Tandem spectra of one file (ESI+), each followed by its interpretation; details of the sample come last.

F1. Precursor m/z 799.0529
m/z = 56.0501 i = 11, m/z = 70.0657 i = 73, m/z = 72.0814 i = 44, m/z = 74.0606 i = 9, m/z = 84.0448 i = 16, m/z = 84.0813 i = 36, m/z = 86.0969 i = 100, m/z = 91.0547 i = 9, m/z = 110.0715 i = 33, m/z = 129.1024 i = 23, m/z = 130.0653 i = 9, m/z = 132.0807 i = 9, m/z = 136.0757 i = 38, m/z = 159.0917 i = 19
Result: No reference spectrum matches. No confident formula. Low-mass fragments fit 110.0715 C5H8N3+, 91.0547 C7H7+, 86.0969 C5H12N+, 84.0813 C5H10N+, 84.0448 C4H6NO+, 74.0606 C3H8NO+, 72.0814 C4H10N+. Retention 251 s.

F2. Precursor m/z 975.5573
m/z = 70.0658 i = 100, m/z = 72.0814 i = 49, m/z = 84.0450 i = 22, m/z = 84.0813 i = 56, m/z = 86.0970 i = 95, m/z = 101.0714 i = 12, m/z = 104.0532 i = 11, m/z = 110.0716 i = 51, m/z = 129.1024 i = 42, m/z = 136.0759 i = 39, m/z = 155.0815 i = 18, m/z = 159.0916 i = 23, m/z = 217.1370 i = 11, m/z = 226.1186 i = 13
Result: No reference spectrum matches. No confident formula. Low-mass fragments fit 110.0716 C5H8N3+, 101.0714 C4H9N2O+, 86.0970 C5H12N+, 84.0813 C5H10N+, 84.0450 C4H6NO+. Retention 263 s.

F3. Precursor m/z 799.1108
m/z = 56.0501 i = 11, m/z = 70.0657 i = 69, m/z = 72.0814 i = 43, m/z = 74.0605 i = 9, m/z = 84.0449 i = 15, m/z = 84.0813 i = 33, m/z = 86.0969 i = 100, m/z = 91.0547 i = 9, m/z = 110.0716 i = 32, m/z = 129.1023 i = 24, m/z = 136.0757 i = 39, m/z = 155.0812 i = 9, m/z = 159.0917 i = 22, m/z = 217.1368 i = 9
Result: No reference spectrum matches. No confident formula. Low-mass fragments fit 110.0716 C5H8N3+, 91.0547 C7H7+, 86.0969 C5H12N+, 84.0813 C5H10N+, 84.0449 C4H6NO+, 74.0605 C3H8NO+, 72.0814 C4H10N+. Retention 214 s.

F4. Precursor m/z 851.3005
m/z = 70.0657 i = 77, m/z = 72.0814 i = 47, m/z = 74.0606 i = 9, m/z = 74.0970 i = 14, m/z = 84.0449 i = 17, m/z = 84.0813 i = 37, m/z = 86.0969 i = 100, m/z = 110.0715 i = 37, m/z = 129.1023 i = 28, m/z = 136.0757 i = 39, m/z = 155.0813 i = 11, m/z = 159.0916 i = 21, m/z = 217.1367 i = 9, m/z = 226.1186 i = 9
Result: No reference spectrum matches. No confident formula. Low-mass fragments fit 110.0715 C5H8N3+, 86.0969 C5H12N+, 84.0813 C5H10N+, 84.0449 C4H6NO+, 74.0970 C4H12N+, 74.0606 C3H8NO+, 72.0814 C4H10N+, 70.0657 C4H8N+. Retention 250 s.

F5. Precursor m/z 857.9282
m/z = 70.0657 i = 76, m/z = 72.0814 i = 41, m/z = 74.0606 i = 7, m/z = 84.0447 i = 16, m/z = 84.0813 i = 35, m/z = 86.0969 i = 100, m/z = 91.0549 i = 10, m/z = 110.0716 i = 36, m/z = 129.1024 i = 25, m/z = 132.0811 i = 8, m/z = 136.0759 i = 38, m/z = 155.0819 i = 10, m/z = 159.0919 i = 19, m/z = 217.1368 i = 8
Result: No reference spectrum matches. No confident formula. Low-mass fragments fit 110.0716 C5H8N3+, 86.0969 C5H12N+, 84.0813 C5H10N+, 84.0447 C4H6NO+. Retention 217 s.

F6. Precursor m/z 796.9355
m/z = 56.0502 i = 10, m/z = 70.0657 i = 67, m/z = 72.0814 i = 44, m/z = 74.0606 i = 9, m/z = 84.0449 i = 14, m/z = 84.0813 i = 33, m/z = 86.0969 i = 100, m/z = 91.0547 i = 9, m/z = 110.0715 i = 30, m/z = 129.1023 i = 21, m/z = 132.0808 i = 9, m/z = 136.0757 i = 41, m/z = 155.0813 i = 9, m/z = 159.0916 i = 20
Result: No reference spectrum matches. No confident formula. Low-mass fragments fit 110.0715 C5H8N3+, 91.0547 C7H7+, 86.0969 C5H12N+, 84.0813 C5H10N+, 84.0449 C4H6NO+, 74.0606 C3H8NO+. Retention 205 s.

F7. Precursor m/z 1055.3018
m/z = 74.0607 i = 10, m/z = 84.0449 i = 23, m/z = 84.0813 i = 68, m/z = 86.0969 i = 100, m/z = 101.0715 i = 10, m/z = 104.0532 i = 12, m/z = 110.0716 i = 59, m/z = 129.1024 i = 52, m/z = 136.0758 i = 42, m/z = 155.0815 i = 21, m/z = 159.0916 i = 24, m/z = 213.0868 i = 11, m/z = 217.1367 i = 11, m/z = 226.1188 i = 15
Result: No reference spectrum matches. No confident formula. Low-mass fragments fit 110.0716 C5H8N3+, 101.0715 C4H9N2O+, 86.0969 C5H12N+, 84.0813 C5H10N+, 84.0449 C4H6NO+. Retention 232 s.

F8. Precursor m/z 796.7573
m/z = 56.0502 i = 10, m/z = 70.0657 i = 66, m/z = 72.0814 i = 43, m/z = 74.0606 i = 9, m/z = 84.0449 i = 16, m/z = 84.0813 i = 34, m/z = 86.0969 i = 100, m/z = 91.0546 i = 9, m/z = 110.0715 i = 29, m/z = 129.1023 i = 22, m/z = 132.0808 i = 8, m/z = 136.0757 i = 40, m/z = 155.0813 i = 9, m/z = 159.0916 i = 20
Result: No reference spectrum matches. No confident formula. Low-mass fragments fit 110.0715 C5H8N3+, 91.0546 C7H7+, 86.0969 C5H12N+, 84.0813 C5H10N+, 84.0449 C4H6NO+, 74.0606 C3H8NO+, 72.0814 C4H10N+. Retention 249 s.

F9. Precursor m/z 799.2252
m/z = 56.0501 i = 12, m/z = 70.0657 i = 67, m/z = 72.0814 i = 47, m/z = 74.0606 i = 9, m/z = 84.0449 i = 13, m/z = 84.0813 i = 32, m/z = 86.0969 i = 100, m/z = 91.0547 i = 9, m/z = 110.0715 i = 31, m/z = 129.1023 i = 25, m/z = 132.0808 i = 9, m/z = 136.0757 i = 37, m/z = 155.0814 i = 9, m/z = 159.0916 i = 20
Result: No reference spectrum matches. No confident formula. Low-mass fragments fit 110.0715 C5H8N3+, 91.0547 C7H7+, 86.0969 C5H12N+, 84.0813 C5H10N+, 84.0449 C4H6NO+, 74.0606 C3H8NO+, 72.0814 C4H10N+. Retention 260 s.

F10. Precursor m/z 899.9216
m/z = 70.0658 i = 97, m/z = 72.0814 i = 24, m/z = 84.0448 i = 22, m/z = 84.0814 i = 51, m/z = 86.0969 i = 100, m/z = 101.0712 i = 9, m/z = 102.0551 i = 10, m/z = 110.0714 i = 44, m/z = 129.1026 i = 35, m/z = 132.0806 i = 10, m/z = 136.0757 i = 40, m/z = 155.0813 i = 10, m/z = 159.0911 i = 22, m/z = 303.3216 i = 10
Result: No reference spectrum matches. No confident formula. Low-mass fragments fit 110.0714 C5H8N3+, 102.0551 C4H8NO2+, 101.0712 C4H9N2O+, 86.0969 C5H12N+, 84.0448 C4H6NO+. Retention 225 s.

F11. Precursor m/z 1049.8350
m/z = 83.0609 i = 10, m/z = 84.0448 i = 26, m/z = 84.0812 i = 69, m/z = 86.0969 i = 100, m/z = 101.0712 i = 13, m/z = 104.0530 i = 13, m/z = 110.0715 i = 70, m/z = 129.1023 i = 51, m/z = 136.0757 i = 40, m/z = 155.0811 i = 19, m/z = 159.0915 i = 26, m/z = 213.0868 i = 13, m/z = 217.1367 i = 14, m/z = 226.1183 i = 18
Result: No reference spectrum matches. No confident formula. Low-mass fragments fit 110.0715 C5H8N3+, 101.0712 C4H9N2O+, 86.0969 C5H12N+, 84.0812 C5H10N+, 84.0448 C4H6NO+, 83.0609 C4H7N2+. Retention 236 s.

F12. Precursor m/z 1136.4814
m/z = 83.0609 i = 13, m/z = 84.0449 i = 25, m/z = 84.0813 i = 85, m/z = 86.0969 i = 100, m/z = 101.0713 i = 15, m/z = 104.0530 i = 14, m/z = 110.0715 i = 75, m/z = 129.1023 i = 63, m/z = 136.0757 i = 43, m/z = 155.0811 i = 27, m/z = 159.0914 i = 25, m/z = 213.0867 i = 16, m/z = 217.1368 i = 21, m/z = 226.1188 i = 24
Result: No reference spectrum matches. No confident formula. Low-mass fragments fit 110.0715 C5H8N3+, 101.0713 C4H9N2O+, 86.0969 C5H12N+, 84.0813 C5H10N+, 84.0449 C4H6NO+, 83.0609 C4H7N2+. Retention 209 s.

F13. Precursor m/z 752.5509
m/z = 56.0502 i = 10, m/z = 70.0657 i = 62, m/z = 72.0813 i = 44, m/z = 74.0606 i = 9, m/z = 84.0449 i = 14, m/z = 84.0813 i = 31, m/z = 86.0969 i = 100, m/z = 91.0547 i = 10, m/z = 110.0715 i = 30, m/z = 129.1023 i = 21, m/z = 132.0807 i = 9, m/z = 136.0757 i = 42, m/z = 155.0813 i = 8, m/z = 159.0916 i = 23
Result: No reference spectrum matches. No confident formula. Low-mass fragments fit 110.0715 C5H8N3+, 91.0547 C7H7+, 86.0969 C5H12N+, 84.0813 C5H10N+, 84.0449 C4H6NO+, 74.0606 C3H8NO+, 72.0813 C4H10N+. Retention 252 s.

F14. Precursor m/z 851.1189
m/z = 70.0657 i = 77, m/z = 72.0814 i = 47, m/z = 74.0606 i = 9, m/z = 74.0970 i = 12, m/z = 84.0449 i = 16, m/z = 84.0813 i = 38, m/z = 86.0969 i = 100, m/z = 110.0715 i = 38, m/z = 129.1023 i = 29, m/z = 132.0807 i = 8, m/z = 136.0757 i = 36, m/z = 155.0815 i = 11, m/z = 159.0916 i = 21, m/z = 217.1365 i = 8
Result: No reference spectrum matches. No confident formula. Low-mass fragments fit 110.0715 C5H8N3+, 86.0969 C5H12N+, 84.0813 C5H10N+, 84.0449 C4H6NO+, 74.0970 C4H12N+, 74.0606 C3H8NO+, 72.0814 C4H10N+. Retention 242 s.

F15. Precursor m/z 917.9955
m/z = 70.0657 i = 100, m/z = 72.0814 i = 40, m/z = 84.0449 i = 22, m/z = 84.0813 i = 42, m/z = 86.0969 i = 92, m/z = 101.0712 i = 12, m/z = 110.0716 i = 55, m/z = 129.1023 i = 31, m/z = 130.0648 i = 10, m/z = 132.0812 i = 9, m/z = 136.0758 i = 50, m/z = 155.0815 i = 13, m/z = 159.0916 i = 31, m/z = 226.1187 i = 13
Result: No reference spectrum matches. No confident formula. Low-mass fragments fit 110.0716 C5H8N3+, 101.0712 C4H9N2O+, 86.0969 C5H12N+, 84.0813 C5H10N+, 84.0449 C4H6NO+. Retention 194 s.

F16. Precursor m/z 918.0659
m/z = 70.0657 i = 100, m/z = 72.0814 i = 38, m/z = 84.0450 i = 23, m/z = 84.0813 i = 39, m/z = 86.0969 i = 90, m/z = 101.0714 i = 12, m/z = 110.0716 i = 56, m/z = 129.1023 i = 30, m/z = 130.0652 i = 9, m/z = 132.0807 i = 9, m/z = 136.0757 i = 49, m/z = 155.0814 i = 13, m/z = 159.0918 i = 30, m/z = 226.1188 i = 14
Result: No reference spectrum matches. No confident formula. Low-mass fragments fit 110.0716 C5H8N3+, 101.0714 C4H9N2O+, 86.0969 C5H12N+, 84.0813 C5H10N+, 84.0450 C4H6NO+. Retention 240 s.

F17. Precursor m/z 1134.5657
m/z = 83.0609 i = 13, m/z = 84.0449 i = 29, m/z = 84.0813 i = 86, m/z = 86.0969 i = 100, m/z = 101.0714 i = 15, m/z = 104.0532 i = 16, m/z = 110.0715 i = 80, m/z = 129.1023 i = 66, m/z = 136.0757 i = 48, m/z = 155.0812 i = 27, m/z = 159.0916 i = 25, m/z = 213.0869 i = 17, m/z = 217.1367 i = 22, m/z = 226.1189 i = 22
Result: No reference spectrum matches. No confident formula. Low-mass fragments fit 110.0715 C5H8N3+, 101.0714 C4H9N2O+, 86.0969 C5H12N+, 84.0813 C5H10N+, 84.0449 C4H6NO+, 83.0609 C4H7N2+. Retention 270 s.

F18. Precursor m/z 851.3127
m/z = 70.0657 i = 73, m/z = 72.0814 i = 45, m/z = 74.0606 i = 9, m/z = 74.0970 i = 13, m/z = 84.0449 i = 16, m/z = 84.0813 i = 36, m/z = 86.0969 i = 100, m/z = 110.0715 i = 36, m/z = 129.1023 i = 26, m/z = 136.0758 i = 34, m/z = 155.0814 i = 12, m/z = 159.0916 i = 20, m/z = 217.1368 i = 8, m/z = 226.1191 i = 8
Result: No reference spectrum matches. No confident formula. Low-mass fragments fit 110.0715 C5H8N3+, 86.0969 C5H12N+, 84.0813 C5H10N+, 84.0449 C4H6NO+, 74.0970 C4H12N+, 72.0814 C4H10N+. Retention 237 s.

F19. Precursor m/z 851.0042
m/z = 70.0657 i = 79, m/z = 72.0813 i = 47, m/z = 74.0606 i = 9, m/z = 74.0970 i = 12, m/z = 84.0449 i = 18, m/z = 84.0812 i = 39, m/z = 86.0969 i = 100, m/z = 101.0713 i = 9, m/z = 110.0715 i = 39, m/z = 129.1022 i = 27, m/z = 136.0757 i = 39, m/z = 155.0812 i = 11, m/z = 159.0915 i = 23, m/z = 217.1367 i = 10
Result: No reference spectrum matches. No confident formula. Low-mass fragments fit 110.0715 C5H8N3+, 101.0713 C4H9N2O+, 86.0969 C5H12N+, 84.0812 C5H10N+, 84.0449 C4H6NO+, 74.0970 C4H12N+, 74.0606 C3H8NO+, 72.0813 C4H10N+, 70.0657 C4H8N+. Retention 220 s.

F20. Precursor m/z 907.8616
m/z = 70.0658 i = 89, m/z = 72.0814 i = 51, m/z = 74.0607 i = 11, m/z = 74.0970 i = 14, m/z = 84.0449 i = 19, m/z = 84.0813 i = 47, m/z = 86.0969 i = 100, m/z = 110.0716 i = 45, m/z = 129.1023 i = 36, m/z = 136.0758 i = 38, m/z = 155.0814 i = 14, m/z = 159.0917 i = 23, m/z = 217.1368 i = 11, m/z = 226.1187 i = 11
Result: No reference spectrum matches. No confident formula. Low-mass fragments fit 110.0716 C5H8N3+, 86.0969 C5H12N+, 84.0813 C5H10N+, 84.0449 C4H6NO+. Retention 243 s.

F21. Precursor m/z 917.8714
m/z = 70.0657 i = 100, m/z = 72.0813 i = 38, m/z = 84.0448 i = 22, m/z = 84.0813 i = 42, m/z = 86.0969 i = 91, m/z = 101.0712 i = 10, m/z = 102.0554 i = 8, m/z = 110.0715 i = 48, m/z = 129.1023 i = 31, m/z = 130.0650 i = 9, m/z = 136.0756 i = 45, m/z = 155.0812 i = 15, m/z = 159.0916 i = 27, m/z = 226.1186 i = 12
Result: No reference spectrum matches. No confident formula. Low-mass fragments fit 110.0715 C5H8N3+, 102.0554 C4H8NO2+, 101.0712 C4H9N2O+, 86.0969 C5H12N+, 84.0813 C5H10N+, 84.0448 C4H6NO+, 72.0813 C4H10N+, 70.0657 C4H8N+. Retention 198 s.

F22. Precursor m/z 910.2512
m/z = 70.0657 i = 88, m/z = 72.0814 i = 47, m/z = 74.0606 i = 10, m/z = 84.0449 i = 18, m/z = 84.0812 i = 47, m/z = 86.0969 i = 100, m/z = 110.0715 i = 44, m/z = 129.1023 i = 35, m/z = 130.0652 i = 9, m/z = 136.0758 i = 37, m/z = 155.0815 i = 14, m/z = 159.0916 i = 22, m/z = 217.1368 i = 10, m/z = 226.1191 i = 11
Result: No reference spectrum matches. No confident formula. Low-mass fragments fit 110.0715 C5H8N3+, 86.0969 C5H12N+, 84.0812 C5H10N+, 84.0449 C4H6NO+, 74.0606 C3H8NO+. Retention 215 s.

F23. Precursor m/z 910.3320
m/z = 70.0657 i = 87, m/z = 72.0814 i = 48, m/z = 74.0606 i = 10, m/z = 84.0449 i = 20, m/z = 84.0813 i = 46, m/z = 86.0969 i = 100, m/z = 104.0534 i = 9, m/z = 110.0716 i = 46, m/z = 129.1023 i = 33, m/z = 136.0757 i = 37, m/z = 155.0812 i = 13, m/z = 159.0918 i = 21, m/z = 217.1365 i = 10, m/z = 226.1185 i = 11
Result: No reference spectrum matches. No confident formula. Low-mass fragments fit 110.0716 C5H8N3+, 86.0969 C5H12N+, 84.0813 C5H10N+, 84.0449 C4H6NO+, 74.0606 C3H8NO+. Retention 233 s.

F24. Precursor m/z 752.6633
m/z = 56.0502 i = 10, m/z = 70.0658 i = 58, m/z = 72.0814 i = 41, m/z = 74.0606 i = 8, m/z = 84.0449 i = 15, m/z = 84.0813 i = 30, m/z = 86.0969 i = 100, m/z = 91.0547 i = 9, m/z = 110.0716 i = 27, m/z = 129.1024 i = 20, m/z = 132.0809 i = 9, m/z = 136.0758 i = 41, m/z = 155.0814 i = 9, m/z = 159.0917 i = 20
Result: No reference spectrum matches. No confident formula. Low-mass fragments fit 110.0716 C5H8N3+, 91.0547 C7H7+, 86.0969 C5H12N+, 84.0813 C5H10N+, 84.0449 C4H6NO+, 74.0606 C3H8NO+. Retention 233 s.

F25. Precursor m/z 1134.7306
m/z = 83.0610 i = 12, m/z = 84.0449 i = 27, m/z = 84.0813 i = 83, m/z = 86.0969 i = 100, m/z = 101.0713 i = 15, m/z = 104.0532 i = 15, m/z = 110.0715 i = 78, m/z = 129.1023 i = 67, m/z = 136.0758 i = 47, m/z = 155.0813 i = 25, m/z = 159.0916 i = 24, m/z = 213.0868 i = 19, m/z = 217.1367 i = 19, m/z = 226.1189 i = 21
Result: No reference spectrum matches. No confident formula. Low-mass fragments fit 110.0715 C5H8N3+, 101.0713 C4H9N2O+, 86.0969 C5H12N+, 84.0813 C5H10N+, 84.0449 C4H6NO+, 83.0610 C4H7N2+. Retention 266 s.

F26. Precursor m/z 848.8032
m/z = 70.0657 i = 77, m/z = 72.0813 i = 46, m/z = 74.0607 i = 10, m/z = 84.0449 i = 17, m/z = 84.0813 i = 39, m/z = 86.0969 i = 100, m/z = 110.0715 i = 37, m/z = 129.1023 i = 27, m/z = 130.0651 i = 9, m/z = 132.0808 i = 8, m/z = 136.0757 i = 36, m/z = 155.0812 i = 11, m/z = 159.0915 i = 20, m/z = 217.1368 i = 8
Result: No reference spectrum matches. No confident formula. Low-mass fragments fit 110.0715 C5H8N3+, 86.0969 C5H12N+, 84.0813 C5H10N+, 84.0449 C4H6NO+, 72.0813 C4H10N+, 70.0657 C4H8N+. Retention 218 s.

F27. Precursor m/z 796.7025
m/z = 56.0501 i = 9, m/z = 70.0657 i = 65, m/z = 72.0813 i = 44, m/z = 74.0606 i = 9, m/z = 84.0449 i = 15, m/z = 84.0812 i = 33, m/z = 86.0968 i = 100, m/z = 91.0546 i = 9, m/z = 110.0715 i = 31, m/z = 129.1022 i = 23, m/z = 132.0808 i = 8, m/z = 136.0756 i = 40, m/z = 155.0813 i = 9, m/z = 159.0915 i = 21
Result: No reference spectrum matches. No confident formula. Low-mass fragments fit 110.0715 C5H8N3+, 91.0546 C7H7+, 86.0968 C5H12N+, 84.0812 C5H10N+, 84.0449 C4H6NO+, 74.0606 C3H8NO+, 72.0813 C4H10N+, 70.0657 C4H8N+. Retention 211 s.

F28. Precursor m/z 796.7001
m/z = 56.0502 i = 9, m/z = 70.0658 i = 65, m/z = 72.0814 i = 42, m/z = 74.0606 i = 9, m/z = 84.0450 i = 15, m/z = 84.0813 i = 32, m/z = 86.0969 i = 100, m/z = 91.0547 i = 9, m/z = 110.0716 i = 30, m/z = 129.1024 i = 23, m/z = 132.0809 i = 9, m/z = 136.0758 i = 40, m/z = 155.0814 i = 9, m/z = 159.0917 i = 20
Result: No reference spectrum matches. No confident formula. Low-mass fragments fit 110.0716 C5H8N3+, 91.0547 C7H7+, 86.0969 C5H12N+, 84.0813 C5H10N+, 84.0450 C4H6NO+. Retention 244 s.

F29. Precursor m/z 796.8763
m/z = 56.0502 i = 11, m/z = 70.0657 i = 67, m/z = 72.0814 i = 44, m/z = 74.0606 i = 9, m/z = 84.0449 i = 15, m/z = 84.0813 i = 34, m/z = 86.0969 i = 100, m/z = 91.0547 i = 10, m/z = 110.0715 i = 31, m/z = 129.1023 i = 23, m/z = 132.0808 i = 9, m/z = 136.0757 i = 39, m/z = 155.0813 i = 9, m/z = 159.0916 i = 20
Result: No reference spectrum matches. No confident formula. Low-mass fragments fit 110.0715 C5H8N3+, 91.0547 C7H7+, 86.0969 C5H12N+, 84.0813 C5H10N+, 84.0449 C4H6NO+, 74.0606 C3H8NO+, 72.0814 C4H10N+. Retention 257 s.

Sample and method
Acquired on: Q Exactive HF
Preparation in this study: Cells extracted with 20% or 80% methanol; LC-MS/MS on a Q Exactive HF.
Run type: pooled QC
Title: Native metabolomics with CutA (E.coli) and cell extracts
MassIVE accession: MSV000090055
